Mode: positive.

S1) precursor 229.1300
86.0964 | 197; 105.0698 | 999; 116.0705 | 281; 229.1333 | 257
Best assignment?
Fragments with one fitting formula: 116.0705 C5H10NO2+, 105.0698 C8H9+, 86.0964 C5H12N+. RT = 59 s

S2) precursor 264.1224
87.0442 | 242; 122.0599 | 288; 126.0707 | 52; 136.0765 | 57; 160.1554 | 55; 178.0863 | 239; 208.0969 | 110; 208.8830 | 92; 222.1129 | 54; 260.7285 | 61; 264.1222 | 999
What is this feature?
Best ion formula, uncertain: C14H18NO4+. RT = 60 s.
Peak assignments: 87.0442: C4H7O2+ | 122.0599: C7H8NO+ | 136.0765: C8H10NO+ | 178.0863: C10H12NO2+ loss of C4H6O2 | 208.0969: C11H14NO3+ loss of C3H4O | 222.1129: C12H16NO3+ loss of C2H2O | 264.1222: precursor

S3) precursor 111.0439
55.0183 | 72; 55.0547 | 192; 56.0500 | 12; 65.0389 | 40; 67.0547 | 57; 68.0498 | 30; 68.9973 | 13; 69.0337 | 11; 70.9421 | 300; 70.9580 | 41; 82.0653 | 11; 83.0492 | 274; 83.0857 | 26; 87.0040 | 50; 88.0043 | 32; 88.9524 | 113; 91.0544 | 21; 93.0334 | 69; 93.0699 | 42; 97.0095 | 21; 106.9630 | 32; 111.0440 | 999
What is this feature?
The ion is C6H7O2+. RT = 62 s.
Peak assignments: 55.0183: C3H3O+ loss of C3H4O | 55.0547: C4H7+ loss of C2O2 | 65.0389: C5H5+ loss of CH2O2 | 67.0547: C5H7+ loss of CO2 | 68.9973: C3HO2+ loss of C3H6 | 83.0492: C5H7O+ loss of CO | 93.0334: C6H5O+ loss of H2O | 111.0440: precursor

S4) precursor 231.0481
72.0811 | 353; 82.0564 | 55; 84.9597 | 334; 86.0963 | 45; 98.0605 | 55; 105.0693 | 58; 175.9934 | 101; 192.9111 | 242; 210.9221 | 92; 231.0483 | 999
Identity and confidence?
Fragments with one fitting formula: 105.0693 C8H9+. RT = 62 s

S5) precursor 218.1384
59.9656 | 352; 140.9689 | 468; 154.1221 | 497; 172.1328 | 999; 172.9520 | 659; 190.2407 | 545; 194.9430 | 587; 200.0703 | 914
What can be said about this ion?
The ion is C10H20NO4+. RT = 63 s

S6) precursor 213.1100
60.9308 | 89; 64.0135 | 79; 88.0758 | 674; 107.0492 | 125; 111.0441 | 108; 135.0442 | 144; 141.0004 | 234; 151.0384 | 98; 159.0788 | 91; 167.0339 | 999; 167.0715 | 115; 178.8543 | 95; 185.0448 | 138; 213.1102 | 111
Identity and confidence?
Fragments with one fitting formula: 88.0758 C4H10NO+. RT = 78 s

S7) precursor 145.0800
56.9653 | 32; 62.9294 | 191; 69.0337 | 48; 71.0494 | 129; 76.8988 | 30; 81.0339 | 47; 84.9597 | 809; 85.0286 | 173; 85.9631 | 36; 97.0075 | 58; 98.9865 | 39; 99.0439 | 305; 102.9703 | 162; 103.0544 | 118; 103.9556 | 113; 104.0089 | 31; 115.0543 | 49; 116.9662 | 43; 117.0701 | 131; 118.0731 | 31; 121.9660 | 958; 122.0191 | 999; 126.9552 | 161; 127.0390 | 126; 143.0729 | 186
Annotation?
No annotation. RT = 93 s

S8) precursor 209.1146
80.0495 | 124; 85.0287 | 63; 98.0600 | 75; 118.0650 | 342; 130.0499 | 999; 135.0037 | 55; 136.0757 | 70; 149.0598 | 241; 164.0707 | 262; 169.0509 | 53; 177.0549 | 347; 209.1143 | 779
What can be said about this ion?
Fragments with one fitting formula: 136.0757 C8H10NO+, 85.0287 C4H5O2+. RT = 102 s

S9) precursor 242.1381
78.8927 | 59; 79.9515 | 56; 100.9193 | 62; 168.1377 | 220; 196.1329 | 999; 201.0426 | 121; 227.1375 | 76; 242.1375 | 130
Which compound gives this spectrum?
C12H20NO4+; most likely C12H19NO4 as [M+H]+. No structure assigned. Class: Carboxylic acids and derivatives. RT = 106 s.
Peak assignments: 168.1377: C10H18NO+ loss of C2H2O3 | 196.1329: C11H18NO2+ loss of CH2O2 | 242.1375: precursor
Structure candidates for C12H19NO4 [M+H]+, most likely first: CCC(C)(C)C(=O)C(=O)N1CCCC1C(=O)O, p=0.20 | other, p=0.80

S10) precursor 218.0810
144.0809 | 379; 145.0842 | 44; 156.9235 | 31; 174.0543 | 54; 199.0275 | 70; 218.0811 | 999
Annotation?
Best ion formula, uncertain: C12H12NO3+. RT = 114 s.
Peak assignments: 144.0809: C10H10N+ loss of C2H2O3 | 174.0543: C10H8NO2+ loss of C2H4O | 218.0811: precursor
Structure candidates for C12H11NO3 [M+H]+, most likely first: 3-(indol-3-yl)-2-oxobutyric acid, CC(C(=O)C(=O)O)c1c[nH]c2ccccc12, p=0.07 | 2-(1H-indol-3-yl)ethyl 2-oxoacetate, O=CC(=O)OCCc1c[nH]c2ccccc12, p=0.04 | 3-(1-methylindol-3-yl)-2-oxopropanoic acid, Cn1cc(CC(=O)C(=O)O)c2ccccc21 (in silico), p=0.03 | other, p=0.86

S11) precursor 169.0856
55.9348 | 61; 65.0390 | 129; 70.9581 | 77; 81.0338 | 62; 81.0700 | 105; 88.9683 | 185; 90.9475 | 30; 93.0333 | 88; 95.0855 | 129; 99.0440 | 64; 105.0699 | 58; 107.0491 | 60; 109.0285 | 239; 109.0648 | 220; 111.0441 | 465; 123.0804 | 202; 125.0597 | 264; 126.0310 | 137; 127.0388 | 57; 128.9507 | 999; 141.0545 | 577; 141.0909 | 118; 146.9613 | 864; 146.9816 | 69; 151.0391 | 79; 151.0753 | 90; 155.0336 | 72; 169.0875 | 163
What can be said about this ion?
The ion is C9H13O3+. RT = 119 s.
Peak assignments: 65.0390: C5H5+ | 81.0338: C5H5O+ loss of C4H8O2 | 81.0700: C6H9+ loss of C3H4O3 | 93.0333: C6H5O+ loss of C3H8O2 | 95.0855: C7H11+ loss of C2H2O3 | 99.0440: C5H7O2+ loss of C4H6O | 105.0699: C8H9+ loss of CH2O2 + H2O | 107.0491: C7H7O+ loss of C2H6O2 | 109.0285: C6H5O2+ loss of C3H8O | 109.0648: C7H9O+ loss of C2H4O2 | 111.0441: C6H7O2+ loss of C3H6O | 123.0804: C8H11O+ loss of CH2O2 | 125.0597: C7H9O2+ loss of C2H4O | 126.0310: C6H6O3+• | 127.0388: C6H7O3+ loss of C3H6 | 141.0545: C7H9O3+ loss of C2H4 | 141.0909: C8H13O2+ loss of CO | 151.0753: C9H11O2+ loss of H2O | 169.0875: precursor

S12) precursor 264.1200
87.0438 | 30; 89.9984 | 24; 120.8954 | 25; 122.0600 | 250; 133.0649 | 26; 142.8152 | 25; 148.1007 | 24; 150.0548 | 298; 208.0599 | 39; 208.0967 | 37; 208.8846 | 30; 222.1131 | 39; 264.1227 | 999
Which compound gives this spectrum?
C14H18NO4+; most likely C14H17NO4 as [M+H]+. No structure assigned. RT = 121 s.
Peak assignments: 87.0438: C4H7O2+ | 122.0600: C7H8NO+ | 133.0649: C9H9O+ | 150.0548: C8H8NO2+ | 208.0599: C10H10NO4+ loss of C4H8 | 208.0967: C11H14NO3+ loss of C3H4O | 222.1131: C12H16NO3+ loss of C2H2O | 264.1227: precursor

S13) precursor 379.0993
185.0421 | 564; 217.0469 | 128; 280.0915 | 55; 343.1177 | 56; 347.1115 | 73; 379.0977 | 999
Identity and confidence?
C16H20NaO9+; most likely C16H20O9 as [M+Na]+. No structure assigned. RT = 136 s.
Peak assignments: 185.0421: C6H10NaO5+ | 217.0469: C10H10NaO4+ | 379.0977: precursor
Structure candidates for C16H20O9 [M+Na]+, most likely first: Feruloyl Hexoside, COc1cc(C=CC(=O)OC2OC(CO)C(O)C(O)C2O)ccc1O, p=0.07 | COc1cc(C=CC(=O)O)ccc1OC1OC(CO)C(O)C(O)C1O, p=0.07 | C=CC1C=C2CC(OC3OC(CO)C(O)C(O)C3O)OC=C2C(=O)O1, p=0.03 | other, p=0.83

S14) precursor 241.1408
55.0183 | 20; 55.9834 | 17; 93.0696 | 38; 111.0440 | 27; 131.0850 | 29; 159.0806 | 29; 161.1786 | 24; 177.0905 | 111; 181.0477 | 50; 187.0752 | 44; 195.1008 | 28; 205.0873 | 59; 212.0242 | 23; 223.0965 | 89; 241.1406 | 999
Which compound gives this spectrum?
Unassigned. RT = 137 s

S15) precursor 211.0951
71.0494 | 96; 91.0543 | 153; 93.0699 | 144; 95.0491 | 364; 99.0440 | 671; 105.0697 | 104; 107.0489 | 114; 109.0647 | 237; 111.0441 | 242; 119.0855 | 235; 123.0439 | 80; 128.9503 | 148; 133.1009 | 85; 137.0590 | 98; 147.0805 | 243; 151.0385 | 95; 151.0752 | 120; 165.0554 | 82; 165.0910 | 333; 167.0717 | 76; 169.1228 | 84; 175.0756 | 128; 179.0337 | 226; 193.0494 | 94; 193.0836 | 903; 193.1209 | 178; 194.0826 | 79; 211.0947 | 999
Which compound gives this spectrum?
Mass differences fit CH2O2 to 165.0910, C2H4O2 to 151.0752, CH2O2 + H2O to 147.0805. Fragments with one fitting formula: 165.0910 C10H13O2+, 133.1009 C10H13+, 123.0439 C7H7O2+, 119.0855 C9H11+, 111.0441 C6H7O2+, 109.0647 C7H9O+, 107.0489 C7H7O+, 105.0697 C8H9+, 99.0440 C5H7O2+, 95.0491 C6H7O+, 93.0699 C7H9+, 91.0543 C7H7+, 71.0494 C4H7O+. RT = 139 s

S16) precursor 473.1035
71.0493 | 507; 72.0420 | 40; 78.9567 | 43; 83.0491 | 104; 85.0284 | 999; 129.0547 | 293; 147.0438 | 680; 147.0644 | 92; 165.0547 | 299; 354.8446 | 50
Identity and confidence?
Fragments with one fitting formula: 129.0547 C6H9O3+, 85.0284 C4H5O2+, 83.0491 C5H7O+, 71.0493 C4H7O+. Ranked ion formulas (unconfirmed): C18H21N2O13+ (score 0.37, explains 81%); C21H22NaO11+ (score 0.29, explains 81%). RT = 141 s

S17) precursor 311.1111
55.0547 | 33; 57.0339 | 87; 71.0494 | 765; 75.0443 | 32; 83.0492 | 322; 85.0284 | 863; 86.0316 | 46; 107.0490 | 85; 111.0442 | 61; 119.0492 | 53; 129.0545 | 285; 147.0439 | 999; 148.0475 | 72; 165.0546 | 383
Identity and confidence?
Best ion formula, uncertain: C15H19O7+. RT = 141 s.
Peak assignments: 57.0339: C3H5O+ | 71.0494: C4H7O+ | 83.0492: C5H7O+ | 85.0284: C4H5O2+ | 107.0490: C7H7O+ | 111.0442: C6H7O2+ | 119.0492: C8H7O+ | 129.0545: C6H9O3+ | 147.0439: C9H7O2+ | 165.0546: C9H9O3+

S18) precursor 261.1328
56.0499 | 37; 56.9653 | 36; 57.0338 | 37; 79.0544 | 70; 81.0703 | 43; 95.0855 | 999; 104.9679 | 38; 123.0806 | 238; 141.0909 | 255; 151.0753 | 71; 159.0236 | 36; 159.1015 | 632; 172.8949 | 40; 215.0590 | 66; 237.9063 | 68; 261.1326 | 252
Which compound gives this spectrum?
Best ion formula, uncertain: C12H21O6+. RT = 147 s.
Peak assignments: 79.0544: C6H7+ | 81.0703: C6H9+ | 95.0855: C7H11+ | 123.0806: C8H11O+ | 141.0909: C8H13O2+ | 151.0753: C9H11O2+ | 159.1015: C8H15O3+ | 261.1326: precursor

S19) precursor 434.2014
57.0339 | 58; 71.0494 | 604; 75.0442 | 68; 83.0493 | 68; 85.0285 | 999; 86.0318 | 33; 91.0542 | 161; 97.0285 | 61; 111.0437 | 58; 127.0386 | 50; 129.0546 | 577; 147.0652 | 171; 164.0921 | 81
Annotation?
[M+NH4]+ of C19H28O10; a weak lead is CC1OC(OC2C(OCc3ccccc3)OC(CO)C(O)C2O)C(O)C(O)C1O or something close to it. Class: Organooxygen compounds. RT = 148 s.
Peak assignments: 57.0339: C3H5O+ | 71.0494: C4H7O+ | 75.0442: C3H7O2+ | 83.0493: C5H7O+ | 85.0285: C4H5O2+ | 91.0542: C7H7+ | 97.0285: C5H5O2+ | 111.0437: C6H7O2+ | 127.0386: C6H7O3+ | 129.0546: C6H9O3+ | 147.0652: C6H11O4+ | 164.0921: C6H14NO4+
Structure candidates for C19H28O10 [M+NH4]+, most likely first: hydrangeifolin I, CC1OC(OCC2OC(OCc3ccccc3)C(O)C(O)C2O)C(O)C(O)C1O, p=0.15 | CC1OC(OC2C(OCc3ccccc3)OC(CO)C(O)C2O)C(O)C(O)C1O, p=0.12 | other, p=0.73

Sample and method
MS platform: Q Exactive
Preparation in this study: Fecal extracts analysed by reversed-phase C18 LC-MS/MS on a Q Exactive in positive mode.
Run type: medium control
Title: ONR Primary - Rat - fecal
Keywords: ONR, Stool, metabolomics, sleep, GNPS
MassIVE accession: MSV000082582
